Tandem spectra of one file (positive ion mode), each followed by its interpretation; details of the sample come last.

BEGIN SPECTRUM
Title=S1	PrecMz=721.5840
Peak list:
(184.0741;999) = C5H15NO4P+,
(185.0786;88),
(264.2673;60) = C18H34N+,
(282.2755;39),
(300.2894;50) = C18H38NO2+,
(495.2755;53),
(538.5206;203) = C34H68NO3+,
(539.5224;52),
(556.5303;322) = C34H70NO4+,
(557.5386;142),
(558.5320;32),
(607.3956;45),
(663.4479;75),
(685.4390;337),
(686.4427;60),
(718.5741;44),
(719.5759;115),
(721.5865;239) = precursor
END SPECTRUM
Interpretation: Likely the lipid SM 34:0;O3 (C39H81N2O7P, [M+H]+). RT 726 s.

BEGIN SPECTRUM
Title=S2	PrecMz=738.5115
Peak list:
(97.0614;56),
(99.0851;64),
(121.1025;66),
(184.0734;999) = C5H15NO4P+,
(185.0762;88),
(204.0838;54),
(264.2707;71),
(283.2820;57),
(311.2616;214) = C22H33N+•,
(348.2939;54),
(484.3223;69),
(558.4868;52) = C36H64NO3+,
(573.5367;113),
(597.4243;51) = C34H62O6P+,
(597.4862;545) = C39H65O4+,
(598.4932;289) = C35H69NO4P+,
(734.5806;116),
(735.5800;218)
END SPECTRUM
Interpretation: Tentative composition C41H73NO8P+. Likely class: Glycerophospholipids. RT 740 s.

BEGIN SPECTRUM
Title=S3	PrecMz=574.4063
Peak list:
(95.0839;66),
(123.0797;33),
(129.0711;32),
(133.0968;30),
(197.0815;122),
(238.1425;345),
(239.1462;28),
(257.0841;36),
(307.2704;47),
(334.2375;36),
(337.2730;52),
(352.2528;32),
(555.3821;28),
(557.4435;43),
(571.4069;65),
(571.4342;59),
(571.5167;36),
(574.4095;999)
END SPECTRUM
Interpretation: Low-mass fragments fit 133.0968 C5H13N2O2+. RT 662 s.

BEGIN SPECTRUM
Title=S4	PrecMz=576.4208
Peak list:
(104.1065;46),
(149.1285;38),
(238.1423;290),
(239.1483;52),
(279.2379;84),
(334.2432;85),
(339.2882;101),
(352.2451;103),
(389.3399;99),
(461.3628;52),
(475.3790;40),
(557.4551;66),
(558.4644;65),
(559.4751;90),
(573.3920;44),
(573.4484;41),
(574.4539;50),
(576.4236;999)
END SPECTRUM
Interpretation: Low-mass fragments fit 104.1065 C5H14NO+. Possible markers: 104.1065 (choline). RT 693 s.

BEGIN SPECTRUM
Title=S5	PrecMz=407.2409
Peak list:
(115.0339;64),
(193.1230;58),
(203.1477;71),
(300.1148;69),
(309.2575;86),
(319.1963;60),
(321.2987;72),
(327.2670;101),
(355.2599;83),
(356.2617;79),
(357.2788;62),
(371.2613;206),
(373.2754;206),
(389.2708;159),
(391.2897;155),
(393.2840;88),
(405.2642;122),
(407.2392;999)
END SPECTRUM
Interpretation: Neutral losses: HCl to 371.2613. RT 385 s.

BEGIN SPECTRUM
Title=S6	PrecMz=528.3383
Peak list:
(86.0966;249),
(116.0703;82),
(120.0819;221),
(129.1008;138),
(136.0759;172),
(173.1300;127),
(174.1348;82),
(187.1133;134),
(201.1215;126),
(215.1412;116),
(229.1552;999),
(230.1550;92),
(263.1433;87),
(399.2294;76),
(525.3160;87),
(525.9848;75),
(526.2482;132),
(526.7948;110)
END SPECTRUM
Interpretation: Low-mass fragments fit 116.0703 C5H10NO2+, 86.0966 C5H12N+. Possible markers: 86.0966 (leucine or isoleucine immonium). RT 201 s.

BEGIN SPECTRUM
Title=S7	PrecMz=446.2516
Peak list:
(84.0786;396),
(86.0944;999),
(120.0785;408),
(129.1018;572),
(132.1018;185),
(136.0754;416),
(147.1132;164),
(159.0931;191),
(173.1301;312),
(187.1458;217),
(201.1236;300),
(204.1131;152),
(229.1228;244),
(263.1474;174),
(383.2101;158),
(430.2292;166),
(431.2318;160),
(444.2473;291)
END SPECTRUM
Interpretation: Unassigned. RT 187 s.

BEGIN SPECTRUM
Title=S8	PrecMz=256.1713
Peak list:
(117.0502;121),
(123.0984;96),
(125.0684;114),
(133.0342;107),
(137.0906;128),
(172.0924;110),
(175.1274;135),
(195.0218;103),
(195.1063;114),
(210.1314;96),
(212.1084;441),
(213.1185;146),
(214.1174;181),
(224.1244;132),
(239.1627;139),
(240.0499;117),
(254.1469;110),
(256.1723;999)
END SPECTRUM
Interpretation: No annotation. RT 235 s.

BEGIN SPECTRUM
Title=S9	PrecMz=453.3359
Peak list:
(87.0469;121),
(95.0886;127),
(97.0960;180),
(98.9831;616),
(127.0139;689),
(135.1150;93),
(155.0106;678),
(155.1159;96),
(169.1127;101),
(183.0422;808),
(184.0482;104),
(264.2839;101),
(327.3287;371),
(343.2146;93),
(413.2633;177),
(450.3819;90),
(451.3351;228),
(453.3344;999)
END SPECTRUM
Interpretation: No annotation. RT 704 s.

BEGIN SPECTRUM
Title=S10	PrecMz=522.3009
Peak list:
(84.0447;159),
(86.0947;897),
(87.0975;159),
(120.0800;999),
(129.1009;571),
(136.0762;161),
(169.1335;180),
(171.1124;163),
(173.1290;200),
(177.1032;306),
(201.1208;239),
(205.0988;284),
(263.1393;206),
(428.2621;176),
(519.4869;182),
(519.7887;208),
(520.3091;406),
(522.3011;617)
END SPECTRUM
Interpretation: Low-mass fragments fit 136.0762 C8H10NO+, 84.0447 C4H6NO+. Possible markers: 136.0762 (tyrosine immonium), 84.0447 (glutamate or glutamine fragment). RT 202 s.

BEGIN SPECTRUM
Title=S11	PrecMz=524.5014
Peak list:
(238.2549;77),
(250.2534;888) = C17H32N+,
(251.2518;111),
(252.2470;54),
(252.2781;66),
(264.2692;688) = C18H34N+,
(265.2716;147),
(268.2677;155),
(282.2766;83),
(463.4658;58),
(488.4772;84),
(489.4796;90),
(489.5097;54),
(506.4216;62),
(506.4930;999) = C33H64NO2+ loss of H2O,
(507.4955;192),
(508.4971;97),
(522.5050;47)
END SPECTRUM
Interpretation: C33H66NO3+; most likely C33H65NO3 as [M+H]+. No structure assigned. This scan alone may not settle the call. RT 809 s.

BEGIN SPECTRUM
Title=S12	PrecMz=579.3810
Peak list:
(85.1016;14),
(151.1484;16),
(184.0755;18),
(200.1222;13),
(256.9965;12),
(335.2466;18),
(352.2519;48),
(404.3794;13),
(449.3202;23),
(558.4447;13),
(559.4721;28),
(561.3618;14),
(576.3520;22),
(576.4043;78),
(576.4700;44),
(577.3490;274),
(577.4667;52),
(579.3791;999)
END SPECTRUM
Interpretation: Low-mass fragments fit 151.1484 C11H19+, 85.1016 C6H13+. RT 657 s.

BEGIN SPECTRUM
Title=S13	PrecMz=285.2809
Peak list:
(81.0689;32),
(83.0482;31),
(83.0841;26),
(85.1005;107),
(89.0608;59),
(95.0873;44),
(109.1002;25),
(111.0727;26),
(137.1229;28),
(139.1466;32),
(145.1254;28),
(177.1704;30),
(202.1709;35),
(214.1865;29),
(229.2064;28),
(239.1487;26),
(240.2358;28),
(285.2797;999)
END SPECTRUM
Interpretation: C18H37O2+; most likely C18H36O2 as [M+H]+. No structure assigned. RT 677 s.

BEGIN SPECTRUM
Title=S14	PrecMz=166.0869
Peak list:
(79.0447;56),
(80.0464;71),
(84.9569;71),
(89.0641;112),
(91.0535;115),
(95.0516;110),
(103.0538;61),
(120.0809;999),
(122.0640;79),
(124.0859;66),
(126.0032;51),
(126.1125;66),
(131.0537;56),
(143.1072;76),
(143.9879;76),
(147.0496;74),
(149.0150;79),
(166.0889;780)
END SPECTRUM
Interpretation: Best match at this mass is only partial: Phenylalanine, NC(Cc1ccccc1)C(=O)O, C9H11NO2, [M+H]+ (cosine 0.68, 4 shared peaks). Ranked ion formulas (unconfirmed): C9H12NO2+ (score 0.50, explains 30%). If right, neutral C9H11NO2, [M+H]+. If C9H12NO2+: fragment formulas: 120.0809 C8H10N+, 103.0538 C8H7+, 91.0535 C7H7+. Neutral losses: CH2O2 to 120.0809, C2H5NO2 to 91.0535. RT 237 s.

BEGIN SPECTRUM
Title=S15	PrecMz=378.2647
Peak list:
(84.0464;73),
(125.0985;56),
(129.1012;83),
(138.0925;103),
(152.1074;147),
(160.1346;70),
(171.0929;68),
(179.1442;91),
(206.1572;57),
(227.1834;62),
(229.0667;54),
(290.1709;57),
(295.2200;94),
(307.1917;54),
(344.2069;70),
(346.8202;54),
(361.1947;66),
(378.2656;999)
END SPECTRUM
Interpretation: Ion formula C22H36NO4+; adduct and structure open. RT 245 s.

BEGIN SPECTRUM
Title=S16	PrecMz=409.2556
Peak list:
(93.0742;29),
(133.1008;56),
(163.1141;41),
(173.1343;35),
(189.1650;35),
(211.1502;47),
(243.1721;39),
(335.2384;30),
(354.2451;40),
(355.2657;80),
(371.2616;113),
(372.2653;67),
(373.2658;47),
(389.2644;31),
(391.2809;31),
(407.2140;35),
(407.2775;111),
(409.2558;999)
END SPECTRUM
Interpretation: Low-mass fragments fit 133.1008 C10H13+. RT 345 s.

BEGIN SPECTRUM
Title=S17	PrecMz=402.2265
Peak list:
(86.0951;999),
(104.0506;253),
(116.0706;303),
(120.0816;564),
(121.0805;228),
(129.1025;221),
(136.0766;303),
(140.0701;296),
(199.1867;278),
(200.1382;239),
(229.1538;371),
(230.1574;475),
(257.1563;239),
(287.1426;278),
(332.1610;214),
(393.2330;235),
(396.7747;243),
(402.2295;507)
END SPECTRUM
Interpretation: Low-mass fragments fit 136.0766 C8H10NO+, 120.0816 C8H10N+, 116.0706 C5H10NO2+. Possible markers: 136.0766 (tyrosine immonium), 120.0816 (phenylalanine immonium). RT 205 s.

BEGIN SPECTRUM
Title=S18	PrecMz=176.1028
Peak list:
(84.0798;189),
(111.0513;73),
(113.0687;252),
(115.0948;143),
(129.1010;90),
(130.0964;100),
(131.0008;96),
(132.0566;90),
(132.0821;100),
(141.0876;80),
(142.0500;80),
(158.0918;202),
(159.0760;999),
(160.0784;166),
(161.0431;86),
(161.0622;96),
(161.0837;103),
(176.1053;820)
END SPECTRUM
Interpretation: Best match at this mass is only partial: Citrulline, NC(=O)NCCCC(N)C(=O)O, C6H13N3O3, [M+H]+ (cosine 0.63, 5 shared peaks). Ranked ion formulas (unconfirmed): C6H14N3O3+ (score 0.91, explains 38%). If right, neutral C6H13N3O3, [M+H]+. If C6H14N3O3+: peaks explained: 159.0760 C6H11N2O3+, 158.0918 C6H12N3O2+, 130.0964 C5H12N3O+, 84.0798 C5H10N+. Neutral losses: NH3 to 159.0760, H2O to 158.0918. RT 223 s.

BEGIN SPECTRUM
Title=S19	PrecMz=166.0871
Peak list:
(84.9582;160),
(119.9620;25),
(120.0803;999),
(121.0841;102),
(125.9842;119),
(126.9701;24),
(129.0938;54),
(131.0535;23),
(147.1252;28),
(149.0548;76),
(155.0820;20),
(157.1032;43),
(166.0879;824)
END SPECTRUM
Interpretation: Ranked ion formulas (unconfirmed): C9H12NO2+ (score 0.35, explains 26%). Neutral losses: CH2O2 to 120.0803. Low-mass fragments fit 120.0803 C8H10N+. Possible markers: 120.0803 (phenylalanine immonium). RT 207 s.

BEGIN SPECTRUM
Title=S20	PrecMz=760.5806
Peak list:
(124.9995;45) = C2H6O4P+,
(184.0731;999) = C5H15NO4P+,
(185.0766;88),
(270.2787;40) = C17H36NO+,
(282.2807;72) = C18H36NO+,
(380.7466;35),
(467.3049;33),
(582.5466;80) = C36H72NO4+,
(583.5421;96) = C40H71O2+,
(600.5562;229) = C36H74NO5+,
(601.5637;102),
(621.4988;37),
(623.5012;126),
(757.5152;52),
(757.5567;40),
(757.6232;45),
(758.5613;51),
(760.5831;358) = precursor
END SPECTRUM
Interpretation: C42H83NO8P+; most likely C42H82NO8P as [M+H]+. No structure assigned. This scan alone may not settle the call. RT 764 s.

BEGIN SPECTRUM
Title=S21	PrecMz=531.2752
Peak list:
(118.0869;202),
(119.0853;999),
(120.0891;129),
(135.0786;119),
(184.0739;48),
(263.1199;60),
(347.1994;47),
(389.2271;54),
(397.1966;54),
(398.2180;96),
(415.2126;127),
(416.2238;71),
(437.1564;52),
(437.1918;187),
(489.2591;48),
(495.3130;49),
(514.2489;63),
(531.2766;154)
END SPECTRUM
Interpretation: Low-mass fragments fit 119.0853 C9H11+, 118.0869 C5H12NO2+. RT 392 s.

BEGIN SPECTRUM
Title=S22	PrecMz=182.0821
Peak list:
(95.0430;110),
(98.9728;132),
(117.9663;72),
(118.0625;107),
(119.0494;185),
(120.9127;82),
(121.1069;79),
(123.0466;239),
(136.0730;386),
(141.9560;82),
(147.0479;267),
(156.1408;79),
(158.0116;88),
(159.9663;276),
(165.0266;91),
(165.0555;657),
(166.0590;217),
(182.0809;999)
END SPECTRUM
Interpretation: Ion formula C9H12NO3+; adduct and structure open. RT 224 s.

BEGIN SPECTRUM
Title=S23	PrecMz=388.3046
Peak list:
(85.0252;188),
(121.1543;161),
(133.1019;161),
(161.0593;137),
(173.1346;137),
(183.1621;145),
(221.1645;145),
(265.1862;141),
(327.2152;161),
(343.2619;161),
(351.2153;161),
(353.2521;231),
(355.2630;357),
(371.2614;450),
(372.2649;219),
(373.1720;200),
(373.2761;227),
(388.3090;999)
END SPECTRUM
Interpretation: Low-mass fragments fit 133.1019 C10H13+. RT 369 s.

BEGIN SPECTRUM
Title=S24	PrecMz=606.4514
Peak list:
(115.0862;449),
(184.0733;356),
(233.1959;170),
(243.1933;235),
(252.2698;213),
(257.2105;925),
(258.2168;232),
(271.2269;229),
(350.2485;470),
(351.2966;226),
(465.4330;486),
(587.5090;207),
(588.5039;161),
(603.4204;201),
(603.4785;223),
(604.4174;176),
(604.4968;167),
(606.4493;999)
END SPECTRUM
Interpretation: Ion formula C32H65NO7P+; adduct and structure open. This scan alone may not settle the call. RT 714 s.

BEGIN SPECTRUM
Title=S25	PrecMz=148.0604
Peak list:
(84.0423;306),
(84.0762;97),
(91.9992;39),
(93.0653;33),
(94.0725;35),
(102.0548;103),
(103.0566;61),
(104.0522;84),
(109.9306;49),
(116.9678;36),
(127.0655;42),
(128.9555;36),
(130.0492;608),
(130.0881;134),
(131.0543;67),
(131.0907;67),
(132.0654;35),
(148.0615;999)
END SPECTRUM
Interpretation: Neutral losses: H2O to 130.0492, CH2O2 to 102.0548. Low-mass fragments fit 132.0654 C5H10NO3+, 130.0492 C5H8NO3+, 102.0548 C4H8NO2+. RT 216 s.

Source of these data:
Organism or sample type: Mus musculus
MS platform: maXis
Preparation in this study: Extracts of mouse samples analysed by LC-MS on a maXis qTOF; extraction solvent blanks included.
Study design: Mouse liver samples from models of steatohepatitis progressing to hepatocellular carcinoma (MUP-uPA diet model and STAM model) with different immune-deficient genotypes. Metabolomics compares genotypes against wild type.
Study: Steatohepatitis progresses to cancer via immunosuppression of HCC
